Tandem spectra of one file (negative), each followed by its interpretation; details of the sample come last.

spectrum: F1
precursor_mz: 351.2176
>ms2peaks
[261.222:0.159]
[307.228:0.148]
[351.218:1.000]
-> Likely formula C20H32O5 ([M-H]-, ion C20H31O5-).
Peaks: 351.218 precursor; 307.228 C19H31O3-; 261.222 C18H29O-

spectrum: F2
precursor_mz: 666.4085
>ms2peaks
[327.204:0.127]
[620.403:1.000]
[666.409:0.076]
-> Composition C33H56N5O9-; not identified further.
Peaks: 666.409 precursor; 620.403 C32H54N5O7-

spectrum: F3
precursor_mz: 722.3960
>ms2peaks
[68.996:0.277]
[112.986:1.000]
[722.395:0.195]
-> Best ion formula, uncertain: C33H57N5NaO11-. Another ion of the same compound would help confirm this.
Peaks: 722.395 precursor; 112.986 C2H2NaO4-; 68.996 CH2NaO2-

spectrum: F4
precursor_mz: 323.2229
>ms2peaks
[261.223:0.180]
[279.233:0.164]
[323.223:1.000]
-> Likely formula C19H32O4 ([M-H]-, ion C19H31O4-).
Peaks: 323.223 precursor; 279.233 C18H31O2-; 261.223 C18H29O-

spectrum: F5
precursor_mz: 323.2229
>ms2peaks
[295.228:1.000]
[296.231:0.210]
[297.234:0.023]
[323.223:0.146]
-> Likely formula C19H32O4 ([M-H]-, ion C19H31O4-).
Peaks: 323.223 precursor; 295.228 C18H31O3-

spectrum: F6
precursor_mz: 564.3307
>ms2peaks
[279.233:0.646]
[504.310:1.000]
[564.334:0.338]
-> Likely formula C26H50NO7P ([M+HCOO]-, ion C27H51NO9P-). Class: Glycerophospholipids.
Peaks: 564.334 precursor; 504.310 C25H47NO7P-; 279.233 C18H31O2-

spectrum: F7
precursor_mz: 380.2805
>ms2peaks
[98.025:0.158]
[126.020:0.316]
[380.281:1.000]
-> Likely formula C22H39NO4 ([M-H]-, ion C22H38NO4-).
Ranked candidates for C22H39NO4 [M-H]-: 3-oxo-N-[(3S)-2-oxooxolan-3-yl]octadecanamide, CCCCCCCCCCCCCCCC(=O)CC(=O)NC1CCOC1=O (15%); something else (85%)
Peaks: 380.281 precursor; 126.020 C5H4NO3-; 98.025 C4H4NO2-

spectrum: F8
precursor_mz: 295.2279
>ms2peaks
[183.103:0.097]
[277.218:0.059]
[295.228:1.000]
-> A weak lead: FA 18:2;O, C18H32O3, [M-H]-. This scan alone may not settle the call.
Peaks: 295.228 precursor; 277.218 C18H29O2-; 183.103 C10H15O3-

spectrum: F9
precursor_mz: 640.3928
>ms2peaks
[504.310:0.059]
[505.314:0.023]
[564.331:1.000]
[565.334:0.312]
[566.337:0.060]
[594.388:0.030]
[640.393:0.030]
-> Composition C31H54N5O9-; not identified further. Another ion of the same compound would help confirm this.

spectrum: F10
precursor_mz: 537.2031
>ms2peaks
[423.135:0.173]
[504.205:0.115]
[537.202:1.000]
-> Best ion formula, uncertain: C32H29N2O6-.
Peaks: 537.202 precursor; 423.135 C26H19N2O4-

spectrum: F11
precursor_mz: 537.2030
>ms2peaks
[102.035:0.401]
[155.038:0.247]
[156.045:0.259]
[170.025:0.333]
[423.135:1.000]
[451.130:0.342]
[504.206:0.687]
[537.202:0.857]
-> Best ion formula, uncertain: C32H29N2O6-.
Peaks: 537.202 precursor; 451.130 C27H19N2O5-; 423.135 C26H19N2O4-; 156.045 C10H6NO-; 102.035 C7H4N-

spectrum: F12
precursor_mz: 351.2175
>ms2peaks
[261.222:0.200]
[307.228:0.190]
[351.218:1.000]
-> Likely formula C20H32O5 ([M-H]-, ion C20H31O5-).
Peaks: 351.218 precursor; 307.228 C19H31O3-; 261.222 C18H29O-

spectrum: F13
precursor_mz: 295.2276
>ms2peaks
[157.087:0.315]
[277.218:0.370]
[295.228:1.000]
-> A weak lead: FA 18:2;O, C18H32O3, [M-H]-.
Peaks: 295.228 precursor; 277.218 C18H29O2-; 157.087 C8H13O3-

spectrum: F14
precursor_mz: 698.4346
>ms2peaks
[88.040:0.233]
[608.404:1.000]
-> Best ion formula, uncertain: C34H60N5O10-. Another ion of the same compound would help confirm this.
Peaks: 608.404 C31H54N5O7-; 88.040 C3H6NO2-

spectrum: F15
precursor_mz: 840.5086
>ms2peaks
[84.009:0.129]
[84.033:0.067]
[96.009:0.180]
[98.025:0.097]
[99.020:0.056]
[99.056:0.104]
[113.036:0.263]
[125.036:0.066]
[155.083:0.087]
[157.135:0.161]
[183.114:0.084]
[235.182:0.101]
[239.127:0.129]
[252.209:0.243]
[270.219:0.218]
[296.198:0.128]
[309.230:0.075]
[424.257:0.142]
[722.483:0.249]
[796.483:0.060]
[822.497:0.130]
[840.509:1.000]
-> Losses from the precursor: H2O to 822.497. Fragments with one fitting formula: 157.135 C8H17N2O-, 155.083 C7H11N2O2-, 125.036 C5H5N2O2-, 113.036 C4H5N2O2-, 99.056 C4H7N2O-, 99.020 C3H3N2O2-, 98.025 C4H4NO2-, 96.009 C4H2NO2-, 84.009 C3H2NO2-. No formula scored well. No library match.

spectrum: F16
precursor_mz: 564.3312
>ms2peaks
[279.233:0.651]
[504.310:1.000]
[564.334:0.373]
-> Likely formula C26H50NO7P ([M+HCOO]-, ion C27H51NO9P-).
Peaks: 564.334 precursor; 504.310 C25H47NO7P-; 279.233 C18H31O2-

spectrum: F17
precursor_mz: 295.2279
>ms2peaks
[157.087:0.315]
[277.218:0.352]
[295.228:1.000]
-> A weak lead: FA 18:2;O, C18H32O3, [M-H]-.
Peaks: 295.228 precursor; 277.218 C18H29O2-; 157.087 C8H13O3-

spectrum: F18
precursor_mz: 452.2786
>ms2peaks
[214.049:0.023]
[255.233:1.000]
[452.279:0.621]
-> A weak lead: LPE 16:0, C21H44NO7P, [M-H]-.
Peaks: 452.279 precursor; 255.233 C16H31O2-

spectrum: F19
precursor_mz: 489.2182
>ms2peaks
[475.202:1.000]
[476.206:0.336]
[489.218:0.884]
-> Best ion formula, uncertain: C32H29N2O3-.
Peaks: 489.218 precursor; 475.202 C31H27N2O3-

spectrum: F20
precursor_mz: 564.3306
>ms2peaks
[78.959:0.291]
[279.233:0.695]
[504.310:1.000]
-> Likely formula C26H50NO7P ([M+HCOO]-, ion C27H51NO9P-). Class: Glycerophospholipids.
Peaks: 504.310 C25H47NO7P-; 279.233 C18H31O2-; 78.959 O3P-

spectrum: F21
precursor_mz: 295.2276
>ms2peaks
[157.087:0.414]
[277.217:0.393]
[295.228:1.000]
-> A weak lead: FA 18:2;O, C18H32O3, [M-H]-.
Peaks: 295.228 precursor; 277.217 C18H29O2-; 157.087 C8H13O3-

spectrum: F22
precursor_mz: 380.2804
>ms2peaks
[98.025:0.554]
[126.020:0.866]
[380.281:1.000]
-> Likely formula C22H39NO4 ([M-H]-, ion C22H38NO4-).
Ranked candidates for C22H39NO4 [M-H]-: 3-oxo-N-[(3S)-2-oxooxolan-3-yl]octadecanamide, CCCCCCCCCCCCCCCC(=O)CC(=O)NC1CCOC1=O (15%); something else (85%)
Peaks: 380.281 precursor; 126.020 C5H4NO3-; 98.025 C4H4NO2-
